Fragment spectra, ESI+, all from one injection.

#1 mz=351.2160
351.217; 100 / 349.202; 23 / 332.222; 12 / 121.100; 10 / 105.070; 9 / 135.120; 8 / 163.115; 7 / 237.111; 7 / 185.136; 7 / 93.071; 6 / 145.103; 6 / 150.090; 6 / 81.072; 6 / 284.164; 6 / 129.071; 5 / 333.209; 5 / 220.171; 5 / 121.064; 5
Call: Tentative composition C20H31O5+. It comes off at 269 s.

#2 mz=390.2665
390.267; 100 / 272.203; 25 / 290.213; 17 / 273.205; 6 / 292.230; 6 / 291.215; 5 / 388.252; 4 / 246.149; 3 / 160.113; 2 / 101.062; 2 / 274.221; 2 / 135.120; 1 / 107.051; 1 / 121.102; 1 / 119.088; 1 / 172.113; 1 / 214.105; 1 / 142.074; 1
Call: Ion C23H36NO4+, likely [M+H]+ of C23H35NO4; structure open. It comes off at 273 s.
Assigned peaks: 390.267 C23H36NO4+ (precursor) | 292.230 C18H30NO2+ (C5H6O2 lost) | 290.213 C18H28NO2+ (C5H8O2 lost) | 274.221 C18H28NO+ (C5H8O3 lost) | 272.203 C18H26NO+ (C5H10O3 lost) | 246.149 C15H20NO2+ (C8H16O2 lost) | 172.113 C12H14N+ | 160.113 C11H14N+ | 121.102 C9H13+ | 119.088 C9H11+ | 107.051 C7H7O+ | 101.062 C5H9O2+

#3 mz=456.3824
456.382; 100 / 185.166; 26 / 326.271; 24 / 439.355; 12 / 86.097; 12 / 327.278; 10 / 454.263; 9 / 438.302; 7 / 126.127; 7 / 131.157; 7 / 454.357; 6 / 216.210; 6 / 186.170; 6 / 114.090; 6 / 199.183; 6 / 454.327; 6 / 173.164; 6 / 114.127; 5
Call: Ion C25H50N3O4+, likely [M+H]+ of C25H49N3O4; structure open. This scan alone may not settle the call. It comes off at 273 s.
Assigned peaks: 456.382 C25H50N3O4+ (precursor) | 439.355 C25H47N2O4+ (NH3 lost) | 326.271 C19H36NO3+ (C6H14N2O lost) | 199.183 C11H23N2O+ | 185.166 C10H21N2O+ | 131.157 C7H19N2+ | 126.127 C8H16N+ | 114.127 C7H16N+ | 114.090 C6H12NO+ | 86.097 C5H12N+

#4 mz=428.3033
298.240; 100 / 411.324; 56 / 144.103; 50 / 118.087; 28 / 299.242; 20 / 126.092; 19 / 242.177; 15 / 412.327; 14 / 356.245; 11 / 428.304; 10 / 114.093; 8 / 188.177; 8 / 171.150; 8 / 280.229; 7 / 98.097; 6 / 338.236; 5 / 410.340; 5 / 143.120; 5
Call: Tentative composition C23H42NO6+. It comes off at 259 s.
Assigned peaks: 428.304 C23H42NO6+ (precursor) | 356.245 C19H34NO5+ (C4H8O lost) | 338.236 C19H32NO4+ (C4H10O2 lost) | 298.240 C17H32NO3+ (C6H10O3 lost) | 280.229 C17H30NO2+ (C6H12O4 lost) | 242.177 C13H24NO3+ (C10H18O3 lost) | 144.103 C7H14NO2+ | 126.092 C7H12NO+ | 118.087 C5H12NO2+ | 114.093 C6H12NO+ | 98.097 C6H12N+

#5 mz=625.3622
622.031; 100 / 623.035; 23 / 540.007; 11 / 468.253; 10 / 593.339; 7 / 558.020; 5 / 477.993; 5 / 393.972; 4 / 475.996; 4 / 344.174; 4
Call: The ion is C34H49N4O7+. This scan alone may not settle the call. Some main peaks are unassigned, so the spectrum may be mixed. It comes off at 258 s.

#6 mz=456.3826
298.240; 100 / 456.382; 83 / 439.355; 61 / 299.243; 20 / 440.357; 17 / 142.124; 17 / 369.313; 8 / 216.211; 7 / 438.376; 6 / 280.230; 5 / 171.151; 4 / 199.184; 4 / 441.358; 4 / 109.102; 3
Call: Ion C25H50N3O4+, likely [M+H]+ of C25H49N3O4; structure open. This scan alone may not settle the call. It comes off at 277 s.
Assigned peaks: 456.382 C25H50N3O4+ (precursor) | 439.355 C25H47N2O4+ (NH3 lost) | 438.376 C25H48N3O3+ (H2O lost) | 369.313 C21H41N2O3+ (C4H9NO lost) | 298.240 C17H32NO3+ (C8H18N2O lost) | 280.230 C17H30NO2+ (C8H20N2O2 lost) | 171.151 C9H19N2O+ | 142.124 C8H16NO+

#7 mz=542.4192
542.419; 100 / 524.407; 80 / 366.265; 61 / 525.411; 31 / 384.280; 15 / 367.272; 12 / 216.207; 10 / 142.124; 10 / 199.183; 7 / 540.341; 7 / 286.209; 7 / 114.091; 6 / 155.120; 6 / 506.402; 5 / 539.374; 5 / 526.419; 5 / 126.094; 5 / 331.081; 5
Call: Tentative composition C34H56NO4+. It comes off at 273 s.

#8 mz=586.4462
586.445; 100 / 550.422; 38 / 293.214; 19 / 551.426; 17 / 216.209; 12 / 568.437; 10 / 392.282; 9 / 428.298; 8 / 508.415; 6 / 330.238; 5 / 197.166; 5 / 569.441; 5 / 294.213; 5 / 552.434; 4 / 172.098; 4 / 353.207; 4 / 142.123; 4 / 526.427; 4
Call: Tentative composition C31H60N3O7+. It comes off at 281 s.
Assigned peaks: 586.445 C31H60N3O7+ (precursor) | 568.437 C31H58N3O6+ (H2O lost) | 550.422 C31H56N3O5+ (2 H2O lost) | 526.427 C29H56N3O5+ (C2H4O2 lost) | 508.415 C29H54N3O4+ (C2H6O3 lost) | 392.282 C18H38N3O6+ (C13H22O lost) | 330.238 C16H32N3O4+ | 293.214 C18H29O3+ | 216.209 C11H26N3O+ | 197.166 C11H21N2O+ | 172.098 C8H14NO3+ | 142.123 C8H16NO+

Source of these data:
Organism: Ceratotherium simum simum
MS platform: maXis
Preparation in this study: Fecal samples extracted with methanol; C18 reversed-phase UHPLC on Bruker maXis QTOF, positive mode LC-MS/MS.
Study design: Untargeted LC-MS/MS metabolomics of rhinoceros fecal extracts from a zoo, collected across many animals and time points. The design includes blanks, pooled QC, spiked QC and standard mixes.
Material: feces
Method: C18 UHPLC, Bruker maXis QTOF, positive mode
Extract: methanol
Title: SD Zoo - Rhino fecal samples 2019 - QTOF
